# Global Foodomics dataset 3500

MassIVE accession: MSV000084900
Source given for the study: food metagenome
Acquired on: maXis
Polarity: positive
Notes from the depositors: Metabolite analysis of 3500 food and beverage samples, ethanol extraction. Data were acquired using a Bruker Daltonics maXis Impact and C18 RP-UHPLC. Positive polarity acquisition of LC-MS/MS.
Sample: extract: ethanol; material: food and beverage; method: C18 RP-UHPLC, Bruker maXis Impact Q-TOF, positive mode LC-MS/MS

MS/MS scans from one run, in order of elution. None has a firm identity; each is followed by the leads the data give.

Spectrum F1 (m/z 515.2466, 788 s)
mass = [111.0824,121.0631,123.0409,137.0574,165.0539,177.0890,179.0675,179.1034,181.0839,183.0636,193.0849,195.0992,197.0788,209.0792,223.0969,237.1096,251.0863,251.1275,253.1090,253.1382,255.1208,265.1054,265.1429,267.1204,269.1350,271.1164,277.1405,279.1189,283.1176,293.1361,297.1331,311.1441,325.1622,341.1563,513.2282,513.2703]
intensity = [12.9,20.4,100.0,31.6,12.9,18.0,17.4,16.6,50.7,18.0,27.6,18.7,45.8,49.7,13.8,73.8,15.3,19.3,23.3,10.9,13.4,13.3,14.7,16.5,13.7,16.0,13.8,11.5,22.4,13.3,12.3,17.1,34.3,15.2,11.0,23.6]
label = ["","C6H7N3+•","","","C9H9O3+","C7H9N6+","","","","","","","","","","","","C14H19O4+","C14H13N4O+","","C9H15N6O3+","C10H13N6O3+","C15H21O4+","","","","","","","","C15H21O6+","C11H23N2O8+","","","",""]
-> Best ion formula, uncertain: C21H35N6O9+. This spectrum alone may not be enough to confirm it. (p = 0.70)

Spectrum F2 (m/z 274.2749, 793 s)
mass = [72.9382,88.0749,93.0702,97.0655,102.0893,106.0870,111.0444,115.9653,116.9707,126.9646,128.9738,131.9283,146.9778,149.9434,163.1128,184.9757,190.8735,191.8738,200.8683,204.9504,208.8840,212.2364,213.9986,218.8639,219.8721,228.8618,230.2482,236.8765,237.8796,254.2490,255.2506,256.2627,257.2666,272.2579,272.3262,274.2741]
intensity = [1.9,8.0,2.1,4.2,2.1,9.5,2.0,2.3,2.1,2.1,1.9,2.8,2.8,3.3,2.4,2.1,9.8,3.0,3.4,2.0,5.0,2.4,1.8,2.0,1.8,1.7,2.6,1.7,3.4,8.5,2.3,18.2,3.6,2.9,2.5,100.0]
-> The ion is C16H36NO2+.

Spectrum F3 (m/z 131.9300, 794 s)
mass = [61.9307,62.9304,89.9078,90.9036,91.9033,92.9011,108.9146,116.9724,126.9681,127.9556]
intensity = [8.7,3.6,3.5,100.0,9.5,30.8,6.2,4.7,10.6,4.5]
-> Likely inorganic or metal-containing ion. (p = 0.80)
